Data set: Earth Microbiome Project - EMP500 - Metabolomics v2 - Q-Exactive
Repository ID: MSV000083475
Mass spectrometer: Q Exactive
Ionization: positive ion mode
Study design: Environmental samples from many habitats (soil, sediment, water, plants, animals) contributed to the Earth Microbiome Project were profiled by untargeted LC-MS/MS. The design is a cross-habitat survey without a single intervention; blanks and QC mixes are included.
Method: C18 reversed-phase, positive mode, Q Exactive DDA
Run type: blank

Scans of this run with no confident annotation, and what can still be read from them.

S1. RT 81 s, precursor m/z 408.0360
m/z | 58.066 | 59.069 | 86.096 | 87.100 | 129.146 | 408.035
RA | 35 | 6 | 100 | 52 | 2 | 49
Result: Likely formula C15H24Br2N2O ([M+H]+, ion C15H25Br2N2O+). The selected precursor is its M+1 isotope peak.

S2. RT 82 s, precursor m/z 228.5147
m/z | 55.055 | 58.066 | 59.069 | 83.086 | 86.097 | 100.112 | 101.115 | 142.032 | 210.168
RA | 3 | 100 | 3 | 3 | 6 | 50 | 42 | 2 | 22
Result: Not annotated.

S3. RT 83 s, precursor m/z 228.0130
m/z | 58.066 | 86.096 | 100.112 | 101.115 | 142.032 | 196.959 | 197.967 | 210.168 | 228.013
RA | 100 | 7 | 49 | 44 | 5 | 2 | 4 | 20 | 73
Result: Not annotated.

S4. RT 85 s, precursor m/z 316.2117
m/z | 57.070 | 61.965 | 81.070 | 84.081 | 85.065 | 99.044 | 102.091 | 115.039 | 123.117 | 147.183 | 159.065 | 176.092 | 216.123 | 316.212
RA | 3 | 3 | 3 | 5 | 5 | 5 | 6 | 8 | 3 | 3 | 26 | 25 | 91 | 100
assignment | - | - | - | C5H10N+ | C5H9O+ | C5H7O2+ | C5H12NO+ | C5H7O3+ | - | - | C7H11O4+ | C7H14NO4+ | C10H18NO4+ | C16H30NO5+ precursor
Result: [M+H]+ of C16H29NO5; best candidate, uncertain: COC(=O)CCC(=O)OCCN1C(C)(C)CC(O)CC1(C)C.
Ranked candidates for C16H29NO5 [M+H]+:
COC(=O)CCC(=O)OCCN1C(C)(C)CC(O)CC1(C)C, p=66%
C=C(CC(=O)OC)OOCCN1C(C)(C)CC(O)CC1(C)C, p=6%
COC(=O)CCC(=O)OCCN1C(C)(C)CCC(O)C1(C)C, p=3%
not listed, p=25%

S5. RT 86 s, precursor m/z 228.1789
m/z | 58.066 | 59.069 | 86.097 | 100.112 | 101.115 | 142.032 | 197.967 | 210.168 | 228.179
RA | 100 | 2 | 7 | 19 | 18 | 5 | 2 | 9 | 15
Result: Ion formula probably C12H23N2O2+. The selected precursor is its M+1 isotope peak.

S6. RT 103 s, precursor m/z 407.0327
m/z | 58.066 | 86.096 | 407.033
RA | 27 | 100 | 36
assignment | C3H8N+ | C5H12N+ | C15H25Br2N2O+ precursor
Result: Likely formula C15H24Br2N2O ([M+H]+, ion C15H25Br2N2O+).
Ranked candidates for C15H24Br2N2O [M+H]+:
Aplysamine-1, CN(C)CCCOc1c(Br)cc(CCN(C)C)cc1Br, p=46%
CNCCCc1cc(Br)c(OCCCN(C)C)c(Br)c1 (in silico), p=3%
not listed, p=51%

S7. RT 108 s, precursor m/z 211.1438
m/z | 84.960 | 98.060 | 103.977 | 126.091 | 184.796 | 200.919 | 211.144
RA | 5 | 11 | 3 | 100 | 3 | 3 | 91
assignment | - | C5H8NO+ | - | C7H12NO+ | - | - | C11H19N2O2+ precursor
Result: [M+H]+ of C11H18N2O2; best candidate, uncertain: 1-[3-(2-oxopyrrolidin-1-yl)propyl]pyrrolidin-2-one, O=C1CCCN1CCCN1CCCC1=O.
Ranked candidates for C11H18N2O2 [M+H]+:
1-[3-(2-oxopyrrolidin-1-yl)propyl]pyrrolidin-2-one, O=C1CCCN1CCCN1CCCC1=O, p=62%
not listed, p=38%

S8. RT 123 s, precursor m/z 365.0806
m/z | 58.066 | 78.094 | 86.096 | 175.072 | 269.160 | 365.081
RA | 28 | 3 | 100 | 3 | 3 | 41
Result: By mass alone: 86.096 C5H12N+, 58.066 C3H8N+. Possible markers: 86.096 (leucine or isoleucine immonium).
